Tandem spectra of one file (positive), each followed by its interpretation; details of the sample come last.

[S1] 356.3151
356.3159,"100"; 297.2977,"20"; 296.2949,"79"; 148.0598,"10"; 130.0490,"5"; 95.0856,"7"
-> Likely formula C21H41NO3 ([M+H]+, ion C21H42NO3+). (p = 0.89). Observed at 702 s.
Peak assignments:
- 356.3159 C21H42NO3+ (precursor)
- 296.2949 C19H38NO+ (C2H4O2 lost)
- 130.0490 C5H8NO3+
- 95.0856 C7H11+

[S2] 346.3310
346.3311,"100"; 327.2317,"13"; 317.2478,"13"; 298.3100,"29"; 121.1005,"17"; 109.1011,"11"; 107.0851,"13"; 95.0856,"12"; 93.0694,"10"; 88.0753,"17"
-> Best ion formula, uncertain: C20H44NO3+. (p = 0.55). Observed at 739 s.
Peak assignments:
- 346.3311 C20H44NO3+ (precursor)
- 298.3100 C19H40NO+ (CH4O2 lost)
- 121.1005 C9H13+
- 109.1011 C8H13+
- 107.0851 C8H11+
- 95.0856 C7H11+
- 93.0694 C7H9+
- 88.0753 C4H10NO+

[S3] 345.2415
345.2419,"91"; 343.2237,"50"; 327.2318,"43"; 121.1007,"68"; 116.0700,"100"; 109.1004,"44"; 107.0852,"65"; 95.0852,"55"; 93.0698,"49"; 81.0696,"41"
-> Best ion formula, uncertain: C22H33O3+. (p = 0.54). Observed at 744 s.
Peak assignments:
- 345.2419 C22H33O3+ (precursor)
- 327.2318 C22H31O2+ (H2O lost)
- 121.1007 C9H13+
- 109.1004 C8H13+
- 107.0852 C8H11+
- 95.0852 C7H11+
- 93.0698 C7H9+
- 81.0696 C6H9+

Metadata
Source: Burkholderia
MS platform: impact
Sample: time: 48 h; medium: LB; extract: ethyl acetate
Study: Burkholderia trimethoprim LB
Keywords: Burkholderia, Trimethoprim
